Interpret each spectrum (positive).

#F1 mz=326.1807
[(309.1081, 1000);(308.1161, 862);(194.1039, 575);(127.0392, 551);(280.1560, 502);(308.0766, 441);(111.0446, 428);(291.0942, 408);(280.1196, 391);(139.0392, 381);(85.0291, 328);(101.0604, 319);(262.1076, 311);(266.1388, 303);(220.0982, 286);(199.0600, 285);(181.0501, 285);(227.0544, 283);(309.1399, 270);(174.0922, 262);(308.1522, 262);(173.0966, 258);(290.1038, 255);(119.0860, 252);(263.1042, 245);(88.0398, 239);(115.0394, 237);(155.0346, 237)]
Best ion formula, uncertain: C13H28NO8+. This ion alone may not settle the call. RT 1.6 min.

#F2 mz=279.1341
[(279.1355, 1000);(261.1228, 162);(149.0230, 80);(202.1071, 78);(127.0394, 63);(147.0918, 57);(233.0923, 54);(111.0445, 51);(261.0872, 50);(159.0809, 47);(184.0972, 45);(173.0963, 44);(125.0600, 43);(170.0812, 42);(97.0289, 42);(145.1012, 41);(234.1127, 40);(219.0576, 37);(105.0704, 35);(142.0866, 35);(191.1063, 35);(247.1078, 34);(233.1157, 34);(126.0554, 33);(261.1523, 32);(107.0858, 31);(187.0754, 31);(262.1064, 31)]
Composition C14H19N2O4+; not identified further. This scan alone may not settle the call. Estimated probability 0.92. RT 1.7 min.
Fragment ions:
- 279.1355 = C14H19N2O4+ (precursor)
- 247.1078 = C13H15N2O3+ (loss of CH4O)
- 234.1127 = C13H16NO3+ (loss of CH3NO)
- 233.0923 = C12H13N2O3+ (loss of C2H6O)
- 202.1071 = C9H16NO4+ (loss of C5H3N)
- 191.1063 = C12H15O2+ (loss of C2H4N2O2)
- 187.0754 = C12H11O2+ (loss of C2H8N2O2)
- 184.0972 = C9H14NO3+ (loss of C5H5NO)
- 173.0963 = C12H13O+
- 170.0812 = C8H12NO3+
- 159.0809 = C11H11O+
- 149.0230 = C8H5O3+
- 147.0918 = C9H11N2+
- 142.0866 = C7H12NO2+
- 127.0394 = C6H7O3+
- 126.0554 = C6H8NO2+
- 125.0600 = C7H9O2+
- 111.0445 = C6H7O2+
- 107.0858 = C8H11+
- 105.0704 = C8H9+
- 97.0289 = C5H5O2+

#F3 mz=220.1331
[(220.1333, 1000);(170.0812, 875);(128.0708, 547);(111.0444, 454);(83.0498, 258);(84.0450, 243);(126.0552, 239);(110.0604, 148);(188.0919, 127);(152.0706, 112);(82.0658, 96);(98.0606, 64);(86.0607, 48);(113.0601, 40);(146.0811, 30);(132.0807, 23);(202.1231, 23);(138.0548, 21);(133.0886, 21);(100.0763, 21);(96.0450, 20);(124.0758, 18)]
Ion C13H18NO2+, likely [M+H]+ of C13H17NO2; structure open. Estimated probability 0.79. RT 1.7 min.
Fragment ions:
- 220.1333 = C13H18NO2+ (precursor)
- 152.0706 = C8H10NO2+ (loss of C5H8)
- 128.0708 = C6H10NO2+ (loss of C7H8)
- 126.0552 = C6H8NO2+ (loss of C7H10)
- 113.0601 = C6H9O2+
- 111.0444 = C6H7O2+
- 110.0604 = C6H8NO+
- 98.0606 = C5H8NO+
- 86.0607 = C4H8NO+
- 84.0450 = C4H6NO+
- 83.0498 = C5H7O+
- 82.0658 = C5H8N+

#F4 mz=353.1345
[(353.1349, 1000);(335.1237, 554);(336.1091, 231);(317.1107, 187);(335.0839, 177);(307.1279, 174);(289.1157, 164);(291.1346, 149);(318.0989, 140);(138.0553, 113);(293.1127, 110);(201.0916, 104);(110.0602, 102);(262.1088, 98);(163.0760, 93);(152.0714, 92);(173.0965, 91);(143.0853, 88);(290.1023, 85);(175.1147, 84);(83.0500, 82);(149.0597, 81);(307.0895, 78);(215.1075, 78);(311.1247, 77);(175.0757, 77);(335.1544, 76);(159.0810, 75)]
Composition C16H21N2O7+; not identified further. This scan alone may not settle the call. Estimated probability 0.94. RT 1.6 min.
Fragment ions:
- 353.1349 = C16H21N2O7+ (precursor)
- 336.1091 = C16H18NO7+ (loss of NH3)
- 335.1237 = C16H19N2O6+ (loss of H2O)
- 318.0989 = C16H16NO6+ (loss of H2O + NH3)
- 311.1247 = C14H19N2O6+ (loss of C2H2O)
- 291.1346 = C15H19N2O4+ (loss of CH2O3)
- 290.1023 = C15H16NO5+ (loss of CH5NO2)
- 289.1157 = C12H19NO7+•
- 262.1088 = C14H16NO4+ (loss of C2H5NO3)
- 215.1075 = C14H15O2+
- 201.0916 = C13H13O2+
- 175.0757 = C11H11O2+
- 173.0965 = C12H13O+
- 163.0760 = C10H11O2+
- 159.0810 = C11H11O+
- 152.0714 = C8H10NO2+
- 149.0597 = C9H9O2+
- 143.0853 = C11H11+
- 138.0553 = C7H8NO2+
- 110.0602 = C6H8NO+
- 83.0500 = C5H7O+

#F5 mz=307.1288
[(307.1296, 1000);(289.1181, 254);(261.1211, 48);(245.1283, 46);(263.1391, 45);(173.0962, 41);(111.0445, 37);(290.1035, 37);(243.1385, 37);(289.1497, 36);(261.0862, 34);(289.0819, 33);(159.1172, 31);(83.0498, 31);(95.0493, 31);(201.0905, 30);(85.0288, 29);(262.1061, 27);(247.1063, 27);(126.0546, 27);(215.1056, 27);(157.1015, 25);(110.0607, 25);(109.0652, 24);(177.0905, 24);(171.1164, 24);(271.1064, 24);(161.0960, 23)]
Ion C15H19N2O5+, likely [M+H]+ of C15H18N2O5; structure open. Estimated probability 0.77. RT 1.7 min.
Fragment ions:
- 307.1296 = C15H19N2O5+ (precursor)
- 290.1035 = C15H16NO5+ (loss of NH3)
- 289.1181 = C15H17N2O4+ (loss of H2O)
- 263.1391 = C14H19N2O3+ (loss of CO2)
- 245.1283 = C14H17N2O2+ (loss of CH2O3)
- 201.0905 = C13H13O2+
- 177.0905 = C11H13O2+
- 173.0962 = C12H13O+
- 171.1164 = C13H15+
- 161.0960 = C11H13O+
- 159.1172 = C12H15+
- 157.1015 = C12H13+
- 126.0546 = C6H8NO2+
- 111.0445 = C6H7O2+
- 110.0607 = C6H8NO+
- 109.0652 = C7H9O+
- 95.0493 = C6H7O+
- 85.0288 = C4H5O2+
- 83.0498 = C5H7O+
Chance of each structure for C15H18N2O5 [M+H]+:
- COc1ccc(CCN2C(=O)NC(CCC(=O)O)C2=O)cc1 (10%)
- not listed (90%)

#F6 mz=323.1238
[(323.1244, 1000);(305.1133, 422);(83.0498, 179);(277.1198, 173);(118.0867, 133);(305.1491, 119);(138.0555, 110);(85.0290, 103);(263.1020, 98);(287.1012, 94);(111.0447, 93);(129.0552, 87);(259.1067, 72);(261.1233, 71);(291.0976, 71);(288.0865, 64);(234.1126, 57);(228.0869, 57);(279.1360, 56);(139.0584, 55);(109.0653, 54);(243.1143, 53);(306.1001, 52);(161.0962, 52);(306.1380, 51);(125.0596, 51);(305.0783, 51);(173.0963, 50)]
Ion C15H19N2O6+, likely [M+H]+ of C15H18N2O6; structure open. Estimated probability 0.74. RT 1.8 min.
Fragment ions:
- 323.1244 = C15H19N2O6+ (precursor)
- 305.1133 = C15H17N2O5+ (loss of H2O)
- 291.0976 = C14H15N2O5+ (loss of CH4O)
- 288.0865 = C15H14NO5+ (loss of H2O + NH3)
- 277.1198 = C14H17N2O4+ (loss of CH2O2)
- 261.1233 = C14H17N2O3+ (loss of CH2O3)
- 234.1126 = C13H16NO3+ (loss of C2H3NO3)
- 228.0869 = C10H14NO5+ (loss of C5H5NO)
- 173.0963 = C12H13O+
- 161.0962 = C11H13O+
- 138.0555 = C7H8NO2+
- 129.0552 = C6H9O3+
- 125.0596 = C7H9O2+
- 118.0867 = C5H12NO2+
- 111.0447 = C6H7O2+
- 109.0653 = C7H9O+
- 85.0290 = C4H5O2+
- 83.0498 = C5H7O+

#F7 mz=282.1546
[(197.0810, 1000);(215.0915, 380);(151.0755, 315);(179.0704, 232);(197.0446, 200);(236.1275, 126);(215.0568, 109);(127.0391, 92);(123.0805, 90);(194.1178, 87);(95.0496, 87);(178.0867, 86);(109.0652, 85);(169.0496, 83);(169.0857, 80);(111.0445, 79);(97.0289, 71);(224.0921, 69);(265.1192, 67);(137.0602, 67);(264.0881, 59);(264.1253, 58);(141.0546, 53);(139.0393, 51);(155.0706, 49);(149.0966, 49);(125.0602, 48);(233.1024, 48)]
Best ion formula, uncertain: C11H24NO7+. Estimated probability 0.76. RT 1.5 min.
Fragment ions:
- 233.1024 = C10H17O6+ (loss of CH7NO)
- 215.0915 = C10H15O5+ (loss of CH9NO2)
- 197.0810 = C10H13O4+ (loss of CH11NO3)
- 179.0704 = C10H11O3+
- 178.0867 = C10H12NO2+
- 169.0857 = C9H13O3+
- 169.0496 = C8H9O4+
- 155.0706 = C8H11O3+
- 151.0755 = C9H11O2+
- 149.0966 = C10H13O+
- 141.0546 = C7H9O3+
- 139.0393 = C7H7O3+
- 137.0602 = C8H9O2+
- 127.0391 = C6H7O3+
- 125.0602 = C7H9O2+
- 123.0805 = C8H11O+
- 111.0445 = C6H7O2+
- 109.0652 = C7H9O+
- 97.0289 = C5H5O2+
- 95.0496 = C6H7O+

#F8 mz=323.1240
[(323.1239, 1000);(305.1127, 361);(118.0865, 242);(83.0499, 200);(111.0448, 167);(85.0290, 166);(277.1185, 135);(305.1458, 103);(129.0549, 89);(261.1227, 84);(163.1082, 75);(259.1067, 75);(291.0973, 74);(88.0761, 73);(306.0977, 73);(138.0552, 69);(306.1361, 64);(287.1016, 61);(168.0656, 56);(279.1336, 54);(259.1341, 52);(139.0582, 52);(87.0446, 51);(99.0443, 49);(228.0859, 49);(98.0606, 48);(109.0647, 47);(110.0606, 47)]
Ion C15H19N2O6+, likely [M+H]+ of C15H18N2O6; structure open. Estimated probability 0.76. RT 1.6 min.
Fragment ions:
- 323.1239 = C15H19N2O6+ (precursor)
- 306.0977 = C15H16NO6+ (loss of NH3)
- 291.0973 = C14H15N2O5+ (loss of CH4O)
- 279.1336 = C14H19N2O4+ (loss of CO2)
- 277.1185 = C14H17N2O4+ (loss of CH2O2)
- 168.0656 = C8H10NO3+
- 138.0552 = C7H8NO2+
- 129.0549 = C6H9O3+
- 118.0865 = C5H12NO2+
- 111.0448 = C6H7O2+
- 110.0606 = C6H8NO+
- 109.0647 = C7H9O+
- 99.0443 = C5H7O2+
- 98.0606 = C5H8NO+
- 88.0761 = C4H10NO+
- 87.0446 = C4H7O2+
- 85.0290 = C4H5O2+
- 83.0499 = C5H7O+

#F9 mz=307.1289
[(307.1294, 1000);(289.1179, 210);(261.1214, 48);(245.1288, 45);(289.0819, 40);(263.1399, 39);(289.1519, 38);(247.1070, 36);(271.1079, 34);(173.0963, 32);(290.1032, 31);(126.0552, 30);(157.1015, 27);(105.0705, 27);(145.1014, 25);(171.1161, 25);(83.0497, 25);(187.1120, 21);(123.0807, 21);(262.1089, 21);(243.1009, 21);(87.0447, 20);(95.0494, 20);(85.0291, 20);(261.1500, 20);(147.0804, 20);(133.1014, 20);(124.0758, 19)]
Ion C15H19N2O5+, likely [M+H]+ of C15H18N2O5; structure open. RT 1.8 min.

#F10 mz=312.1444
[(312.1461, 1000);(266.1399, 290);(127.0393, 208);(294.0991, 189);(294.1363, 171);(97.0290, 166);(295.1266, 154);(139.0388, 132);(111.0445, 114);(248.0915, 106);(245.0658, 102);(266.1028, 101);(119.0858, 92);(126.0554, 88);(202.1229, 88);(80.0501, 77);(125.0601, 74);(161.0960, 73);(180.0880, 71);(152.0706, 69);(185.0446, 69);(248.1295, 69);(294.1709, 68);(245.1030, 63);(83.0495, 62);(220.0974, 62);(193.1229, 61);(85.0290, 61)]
Ion C15H22NO6+, likely [M+H]+ of C15H21NO6; structure open. Estimated probability 0.76. RT 1.6 min.
Fragment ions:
- 312.1461 = C15H22NO6+ (precursor)
- 266.1399 = C14H20NO4+ (loss of CH2O2)
- 266.1028 = C13H16NO5+ (loss of C2H6O)
- 248.1295 = C14H18NO3+ (loss of CH2O2 + H2O)
- 248.0915 = C13H14NO4+ (loss of C2H8O2)
- 245.1030 = C11H17O6+ (loss of C4H5N)
- 220.0974 = C12H14NO3+ (loss of C3H8O3)
- 202.1229 = C13H16NO+
- 193.1229 = C12H17O2+
- 185.0446 = C8H9O5+
- 180.0880 = C6H14NO5+
- 161.0960 = C11H13O+
- 152.0706 = C8H10NO2+
- 139.0388 = C7H7O3+
- 127.0393 = C6H7O3+
- 126.0554 = C6H8NO2+
- 125.0601 = C7H9O2+
- 119.0858 = C9H11+
- 111.0445 = C6H7O2+
- 97.0290 = C5H5O2+
- 85.0290 = C4H5O2+
- 83.0495 = C5H7O+
- 80.0501 = C5H6N+
Chance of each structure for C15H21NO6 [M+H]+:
- Domoic acid, CC(=CC=CC(C)C(=O)O)C1CNC(C(=O)O)C1CC(=O)O (10%)
- not listed (90%)

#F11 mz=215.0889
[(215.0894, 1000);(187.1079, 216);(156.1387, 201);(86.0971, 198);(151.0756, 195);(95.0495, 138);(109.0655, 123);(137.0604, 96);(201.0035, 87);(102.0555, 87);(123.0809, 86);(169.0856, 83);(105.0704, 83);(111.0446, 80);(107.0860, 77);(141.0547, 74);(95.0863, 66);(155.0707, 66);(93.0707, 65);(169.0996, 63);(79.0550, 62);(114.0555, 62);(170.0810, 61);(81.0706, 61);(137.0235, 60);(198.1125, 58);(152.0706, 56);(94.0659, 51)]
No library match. No confident formula. Fragments with one fitting formula: 170.0810 C8H12NO3+, 141.0547 C7H9O3+, 105.0704 C8H9+. RT 1.6 min.

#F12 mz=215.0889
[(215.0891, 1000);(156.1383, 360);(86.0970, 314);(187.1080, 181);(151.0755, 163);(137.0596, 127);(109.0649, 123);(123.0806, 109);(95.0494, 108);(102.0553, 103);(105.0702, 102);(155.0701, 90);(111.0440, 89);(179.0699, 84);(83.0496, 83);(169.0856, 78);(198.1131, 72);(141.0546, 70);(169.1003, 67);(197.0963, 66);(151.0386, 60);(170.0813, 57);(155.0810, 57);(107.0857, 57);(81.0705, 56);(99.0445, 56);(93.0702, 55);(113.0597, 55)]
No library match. No confident formula. Fragments with one fitting formula: 170.0813 C8H12NO3+, 141.0546 C7H9O3+, 105.0702 C8H9+. RT 1.7 min.

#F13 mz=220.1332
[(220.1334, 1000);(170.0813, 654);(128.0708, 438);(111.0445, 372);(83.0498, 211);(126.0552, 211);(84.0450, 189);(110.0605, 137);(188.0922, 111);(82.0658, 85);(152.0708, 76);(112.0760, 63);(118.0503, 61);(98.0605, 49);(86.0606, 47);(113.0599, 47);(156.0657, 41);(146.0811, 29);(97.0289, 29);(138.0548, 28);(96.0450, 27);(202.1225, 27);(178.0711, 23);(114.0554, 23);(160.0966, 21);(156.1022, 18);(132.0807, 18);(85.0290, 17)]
Ion C13H18NO2+, likely [M+H]+ of C13H17NO2; structure open. Estimated probability 0.79. RT 1.6 min.
Fragment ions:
- 220.1334 = C13H18NO2+ (precursor)
- 202.1225 = C13H16NO+ (loss of H2O)
- 152.0708 = C8H10NO2+ (loss of C5H8)
- 138.0548 = C7H8NO2+ (loss of C6H10)
- 128.0708 = C6H10NO2+ (loss of C7H8)
- 126.0552 = C6H8NO2+ (loss of C7H10)
- 113.0599 = C6H9O2+
- 112.0760 = C6H10NO+
- 111.0445 = C6H7O2+
- 110.0605 = C6H8NO+
- 98.0605 = C5H8NO+
- 97.0289 = C5H5O2+
- 96.0450 = C5H6NO+
- 86.0606 = C4H8NO+
- 84.0450 = C4H6NO+
- 83.0498 = C5H7O+
- 82.0658 = C5H8N+

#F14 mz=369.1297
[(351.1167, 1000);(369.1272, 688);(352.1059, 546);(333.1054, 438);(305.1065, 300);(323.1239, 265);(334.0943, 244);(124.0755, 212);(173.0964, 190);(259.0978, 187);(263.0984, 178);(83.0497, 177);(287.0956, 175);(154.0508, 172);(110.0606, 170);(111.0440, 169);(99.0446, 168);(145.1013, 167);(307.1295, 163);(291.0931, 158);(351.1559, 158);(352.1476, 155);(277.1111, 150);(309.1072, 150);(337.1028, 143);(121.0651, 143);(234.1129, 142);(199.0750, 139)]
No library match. No confident formula. Neutral losses: H2O + NH3 to 334.0943, CH2O2 to 323.1239. Fragments with one fitting formula: 124.0755 C7H10NO+, 121.0651 C8H9O+, 111.0440 C6H7O2+, 110.0606 C6H8NO+, 99.0446 C5H7O2+, 83.0497 C5H7O+. RT 1.6 min.

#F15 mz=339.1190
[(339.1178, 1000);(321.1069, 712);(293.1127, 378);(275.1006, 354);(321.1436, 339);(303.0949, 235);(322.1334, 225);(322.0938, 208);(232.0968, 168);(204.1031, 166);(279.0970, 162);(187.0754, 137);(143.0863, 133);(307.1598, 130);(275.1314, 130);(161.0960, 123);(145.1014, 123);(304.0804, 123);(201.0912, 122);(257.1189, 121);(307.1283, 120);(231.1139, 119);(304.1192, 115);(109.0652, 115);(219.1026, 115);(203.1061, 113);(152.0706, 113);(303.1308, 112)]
Best ion formula, uncertain: C15H19N2O7+. RT 1.6 min.

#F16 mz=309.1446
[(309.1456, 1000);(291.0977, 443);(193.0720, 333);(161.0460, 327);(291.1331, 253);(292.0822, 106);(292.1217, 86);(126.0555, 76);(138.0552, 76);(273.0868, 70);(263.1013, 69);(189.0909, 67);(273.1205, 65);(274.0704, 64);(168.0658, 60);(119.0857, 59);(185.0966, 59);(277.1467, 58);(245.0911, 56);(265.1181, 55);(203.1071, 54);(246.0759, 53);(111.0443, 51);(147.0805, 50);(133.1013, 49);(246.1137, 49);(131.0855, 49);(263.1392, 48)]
Best ion formula, uncertain: C15H21N2O5+. RT 1.7 min.

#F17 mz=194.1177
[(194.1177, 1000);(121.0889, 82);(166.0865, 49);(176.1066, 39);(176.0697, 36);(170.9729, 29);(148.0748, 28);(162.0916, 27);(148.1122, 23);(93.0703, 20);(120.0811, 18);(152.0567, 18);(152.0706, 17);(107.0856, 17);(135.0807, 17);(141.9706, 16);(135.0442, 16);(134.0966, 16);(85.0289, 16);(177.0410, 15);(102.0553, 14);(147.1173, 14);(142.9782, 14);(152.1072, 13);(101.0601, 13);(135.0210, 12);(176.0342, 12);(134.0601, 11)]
Ion C11H16NO2+, likely [M+H]+ of C11H15NO2; structure open. Estimated probability 0.85. RT 1.6 min.
Fragment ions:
- 194.1177 = C11H16NO2+ (precursor)
- 176.1066 = C11H14NO+ (loss of H2O)
- 166.0865 = C9H12NO2+ (loss of C2H4)
- 162.0916 = C10H12NO+ (loss of CH4O)
- 152.1072 = C9H14NO+ (loss of C2H2O)
- 152.0706 = C8H10NO2+ (loss of C3H6)
- 148.1122 = C10H14N+ (loss of CH2O2)
- 135.0807 = C9H11O+ (loss of C2H5NO)
- 135.0442 = C8H7O2+ (loss of C3H9N)
- 134.0966 = C9H12N+ (loss of C2H4O2)
- 134.0601 = C8H8NO+ (loss of C3H8O)
- 121.0889 = C8H11N+•
- 120.0811 = C8H10N+ (loss of C3H6O2)
- 107.0856 = C8H11+ (loss of C3H5NO2)
- 102.0553 = C4H8NO2+ (loss of C7H8)
- 101.0601 = C5H9O2+ (loss of C6H7N)
- 93.0703 = C7H9+
- 85.0289 = C4H5O2+

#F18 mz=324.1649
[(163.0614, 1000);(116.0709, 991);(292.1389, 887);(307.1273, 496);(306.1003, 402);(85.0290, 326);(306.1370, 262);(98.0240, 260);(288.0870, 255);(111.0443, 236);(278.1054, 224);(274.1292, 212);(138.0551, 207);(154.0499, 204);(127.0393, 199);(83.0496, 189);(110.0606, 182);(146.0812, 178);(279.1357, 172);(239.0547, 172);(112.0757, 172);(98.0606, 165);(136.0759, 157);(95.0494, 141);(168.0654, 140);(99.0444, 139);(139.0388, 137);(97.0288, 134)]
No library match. No confident formula. Neutral losses: CH4O to 292.1389. Fragments with one fitting formula: 163.0614 C7H7N4O+, 146.0812 C6H12NO3+, 138.0551 C7H8NO2+, 136.0759 C8H10NO+, 127.0393 C6H7O3+, 116.0709 C5H10NO2+, 112.0757 C6H10NO+, 111.0443 C6H7O2+, 110.0606 C6H8NO+, 99.0444 C5H7O2+, 98.0606 C5H8NO+, 98.0240 C4H4NO2+, 97.0288 C5H5O2+, 95.0494 C6H7O+, 85.0290 C4H5O2+, 83.0496 C5H7O+. Possible markers: 136.0759 (tyrosine immonium). RT 1.7 min.

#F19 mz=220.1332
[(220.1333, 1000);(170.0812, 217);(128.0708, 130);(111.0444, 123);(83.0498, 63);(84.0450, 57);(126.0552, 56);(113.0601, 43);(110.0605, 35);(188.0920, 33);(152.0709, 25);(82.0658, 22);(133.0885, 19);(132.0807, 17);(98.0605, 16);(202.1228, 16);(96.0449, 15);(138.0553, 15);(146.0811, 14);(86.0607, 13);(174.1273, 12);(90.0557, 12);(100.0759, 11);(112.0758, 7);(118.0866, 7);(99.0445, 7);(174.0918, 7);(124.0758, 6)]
Ion C13H18NO2+, likely [M+H]+ of C13H17NO2; structure open. Estimated probability 0.76. RT 1.8 min.
Fragment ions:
- 220.1333 = C13H18NO2+ (precursor)
- 202.1228 = C13H16NO+ (loss of H2O)
- 174.1273 = C12H16N+ (loss of CH2O2)
- 152.0709 = C8H10NO2+ (loss of C5H8)
- 138.0553 = C7H8NO2+ (loss of C6H10)
- 132.0807 = C9H10N+ (loss of C4H8O2)
- 128.0708 = C6H10NO2+ (loss of C7H8)
- 126.0552 = C6H8NO2+ (loss of C7H10)
- 113.0601 = C6H9O2+
- 111.0444 = C6H7O2+
- 110.0605 = C6H8NO+
- 100.0759 = C5H10NO+
- 98.0605 = C5H8NO+
- 96.0449 = C5H6NO+
- 90.0557 = C3H8NO2+
- 86.0607 = C4H8NO+
- 84.0450 = C4H6NO+
- 83.0498 = C5H7O+
- 82.0658 = C5H8N+

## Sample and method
Source given for the study: environmental samples
Instrument: Q Exactive
Preparation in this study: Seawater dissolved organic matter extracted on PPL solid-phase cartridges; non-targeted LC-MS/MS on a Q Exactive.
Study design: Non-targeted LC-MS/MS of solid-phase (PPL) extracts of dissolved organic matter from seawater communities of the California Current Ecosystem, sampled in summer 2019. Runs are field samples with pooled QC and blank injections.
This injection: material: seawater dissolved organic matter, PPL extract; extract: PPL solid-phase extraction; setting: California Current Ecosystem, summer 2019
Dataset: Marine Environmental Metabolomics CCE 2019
